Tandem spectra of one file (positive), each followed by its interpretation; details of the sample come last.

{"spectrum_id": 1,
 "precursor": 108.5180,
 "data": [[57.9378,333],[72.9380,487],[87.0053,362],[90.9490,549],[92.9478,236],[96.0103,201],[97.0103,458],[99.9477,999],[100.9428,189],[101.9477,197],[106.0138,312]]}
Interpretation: Reads as inorganic or metal-containing ion. A better scan would help confirm this. RT = 735 s

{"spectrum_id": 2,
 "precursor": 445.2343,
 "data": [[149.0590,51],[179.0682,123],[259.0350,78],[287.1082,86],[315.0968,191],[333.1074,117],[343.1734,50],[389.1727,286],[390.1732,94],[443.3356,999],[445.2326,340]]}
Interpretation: Best ion formula, uncertain: C20H39NaO7P+. RT = 717 s

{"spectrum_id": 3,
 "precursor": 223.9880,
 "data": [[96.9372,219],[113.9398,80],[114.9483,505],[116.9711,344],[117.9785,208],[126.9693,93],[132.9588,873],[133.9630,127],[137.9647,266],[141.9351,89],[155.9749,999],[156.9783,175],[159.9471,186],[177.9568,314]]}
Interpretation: Reads as inorganic or metal-containing ion. RT = 729 s

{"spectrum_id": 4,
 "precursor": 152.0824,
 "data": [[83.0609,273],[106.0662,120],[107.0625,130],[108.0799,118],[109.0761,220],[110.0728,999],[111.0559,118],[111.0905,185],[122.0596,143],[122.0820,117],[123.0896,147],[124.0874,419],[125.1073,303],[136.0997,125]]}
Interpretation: C7H10N3O+; most likely C7H9N3O as [M+H]+. No structure assigned. RT = 727 s

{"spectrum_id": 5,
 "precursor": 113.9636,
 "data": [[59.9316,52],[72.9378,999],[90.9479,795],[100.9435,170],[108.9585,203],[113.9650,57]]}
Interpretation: Reads as inorganic or metal-containing ion. RT = 739 s

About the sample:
Organism or sample type: Homo sapiens
Acquired on: maXis
Preparation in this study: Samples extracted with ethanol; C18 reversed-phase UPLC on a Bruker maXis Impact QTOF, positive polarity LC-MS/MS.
Method: C18 RP-UPLC maXis Impact positive mode
Clinical group: healthy late preterm infant
Material: feces
Repository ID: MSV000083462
